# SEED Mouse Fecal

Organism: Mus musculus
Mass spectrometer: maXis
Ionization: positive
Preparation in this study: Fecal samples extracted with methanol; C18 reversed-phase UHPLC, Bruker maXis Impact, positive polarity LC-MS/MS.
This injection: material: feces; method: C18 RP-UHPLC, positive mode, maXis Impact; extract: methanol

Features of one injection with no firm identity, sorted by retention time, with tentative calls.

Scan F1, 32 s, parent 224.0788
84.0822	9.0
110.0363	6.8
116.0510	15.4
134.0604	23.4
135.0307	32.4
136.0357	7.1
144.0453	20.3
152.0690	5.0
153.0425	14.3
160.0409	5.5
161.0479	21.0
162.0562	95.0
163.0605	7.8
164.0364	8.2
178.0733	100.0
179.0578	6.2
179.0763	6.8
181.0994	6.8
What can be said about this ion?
Precursor loses CH2O2 to 178.0733. Best ion formula, uncertain: C8H10N5O3+. The call may need more than this one scan. Estimated probability 0.79.
Possible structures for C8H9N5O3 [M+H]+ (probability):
- 0.34 2-[(6-oxo-1,7-dihydropurin-2-yl)amino]propanoic acid, CC(Nc1nc2nc[nH]c2c(=O)[nH]1)C(=O)O
- 0.03 2-(2-amino-6-oxo-1H-purin-7-yl)propanoic acid, CC(C(=O)O)n1cnc2nc(N)[nH]c(=O)c21
- 0.63 something else

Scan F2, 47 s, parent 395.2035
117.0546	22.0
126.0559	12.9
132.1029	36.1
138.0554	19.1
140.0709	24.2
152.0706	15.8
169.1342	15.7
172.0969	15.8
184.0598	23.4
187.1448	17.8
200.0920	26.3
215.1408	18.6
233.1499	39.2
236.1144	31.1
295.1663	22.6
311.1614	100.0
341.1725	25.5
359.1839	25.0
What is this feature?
Precursor loses 2 H2O to 359.1839, 3 H2O to 341.1725, C6H10O5 to 233.1499, C6H12O6 to 215.1408. Fragment formulas: 311.1614 C15H23N2O5+, 236.1144 C9H18NO6+, 233.1499 C10H21N2O4+, 132.1029 C6H14NO2+. Ion C16H31N2O9+, likely [M+H]+ of C16H30N2O9; structure open. Estimated probability 0.73.
Possible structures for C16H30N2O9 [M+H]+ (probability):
- 0.10 CC(C)CC(NC(=O)C(NCC(=O)C(O)C(O)C(O)CO)C(C)O)C(=O)O (in silico)
- 0.90 something else

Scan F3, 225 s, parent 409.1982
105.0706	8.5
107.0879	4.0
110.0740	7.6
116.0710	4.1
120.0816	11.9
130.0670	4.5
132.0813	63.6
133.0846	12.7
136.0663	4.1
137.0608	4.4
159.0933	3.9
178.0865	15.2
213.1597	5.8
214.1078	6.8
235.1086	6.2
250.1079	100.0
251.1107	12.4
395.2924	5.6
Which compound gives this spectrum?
Small ions: 132.0813 C9H10N+, 120.0816 C8H10N+, 105.0706 C8H9+. Formula: undetermined. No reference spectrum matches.

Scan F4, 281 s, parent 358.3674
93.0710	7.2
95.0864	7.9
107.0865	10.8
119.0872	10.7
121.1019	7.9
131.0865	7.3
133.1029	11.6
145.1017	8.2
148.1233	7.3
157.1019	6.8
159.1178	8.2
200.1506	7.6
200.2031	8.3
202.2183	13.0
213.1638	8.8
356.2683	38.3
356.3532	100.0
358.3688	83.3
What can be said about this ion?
Composition C22H48NO2+; not identified further. A better scan would help confirm this.

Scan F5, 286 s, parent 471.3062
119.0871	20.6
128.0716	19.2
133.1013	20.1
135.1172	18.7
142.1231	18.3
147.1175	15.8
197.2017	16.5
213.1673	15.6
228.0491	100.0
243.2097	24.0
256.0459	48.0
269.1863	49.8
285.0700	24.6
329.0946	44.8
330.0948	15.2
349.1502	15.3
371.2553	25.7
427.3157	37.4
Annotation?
Small ions: 133.1013 C10H13+, 128.0716 C6H10NO2+, 119.0871 C9H11+. Formula: undetermined. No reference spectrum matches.

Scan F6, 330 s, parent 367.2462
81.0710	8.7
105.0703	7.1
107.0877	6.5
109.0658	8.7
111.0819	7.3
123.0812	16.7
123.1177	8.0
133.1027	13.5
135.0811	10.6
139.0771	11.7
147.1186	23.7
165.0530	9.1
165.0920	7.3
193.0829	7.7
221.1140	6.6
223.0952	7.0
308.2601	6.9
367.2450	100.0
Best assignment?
Small ions: 147.1186 C11H15+, 139.0771 C8H11O2+, 133.1027 C10H13+. Formula: undetermined. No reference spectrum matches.

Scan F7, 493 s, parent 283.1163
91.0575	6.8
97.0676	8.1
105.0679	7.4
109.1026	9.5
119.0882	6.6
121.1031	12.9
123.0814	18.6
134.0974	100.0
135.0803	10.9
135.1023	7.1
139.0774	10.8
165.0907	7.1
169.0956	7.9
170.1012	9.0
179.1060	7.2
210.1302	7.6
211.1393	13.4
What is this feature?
Small ions: 134.0974 C9H12N+, 123.0814 C8H11O+, 109.1026 C8H13+. Formula: undetermined. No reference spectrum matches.

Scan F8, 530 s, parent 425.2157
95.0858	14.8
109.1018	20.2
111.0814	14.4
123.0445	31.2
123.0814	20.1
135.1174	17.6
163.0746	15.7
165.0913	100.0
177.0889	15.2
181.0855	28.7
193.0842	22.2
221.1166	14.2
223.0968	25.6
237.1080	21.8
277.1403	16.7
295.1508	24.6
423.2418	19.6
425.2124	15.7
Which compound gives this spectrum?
Best ion formula, uncertain: C20H34NaO8+. The call may need more than this one scan. Estimated probability 0.67.

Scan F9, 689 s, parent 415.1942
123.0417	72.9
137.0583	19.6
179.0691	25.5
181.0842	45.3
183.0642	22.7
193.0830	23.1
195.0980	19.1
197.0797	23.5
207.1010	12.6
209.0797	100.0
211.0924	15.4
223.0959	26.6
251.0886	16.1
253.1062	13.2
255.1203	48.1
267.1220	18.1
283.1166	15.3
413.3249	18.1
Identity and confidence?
Formula: undetermined. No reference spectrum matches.

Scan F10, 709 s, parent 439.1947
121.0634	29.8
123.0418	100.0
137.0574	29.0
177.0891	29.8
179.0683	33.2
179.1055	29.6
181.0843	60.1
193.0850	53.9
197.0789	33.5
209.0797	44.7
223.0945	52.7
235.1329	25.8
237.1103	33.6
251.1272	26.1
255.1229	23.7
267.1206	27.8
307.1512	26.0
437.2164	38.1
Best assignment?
Formula: undetermined. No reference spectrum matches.

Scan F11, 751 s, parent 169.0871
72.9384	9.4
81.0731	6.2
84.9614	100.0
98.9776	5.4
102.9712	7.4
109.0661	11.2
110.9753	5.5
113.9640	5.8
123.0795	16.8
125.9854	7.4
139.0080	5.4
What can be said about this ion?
Precursor loses C2H4O2 to 109.0661. Best ion formula, uncertain: C9H13O3+. The call may need more than this one scan. Some main peaks are unassigned, so the spectrum may be mixed.
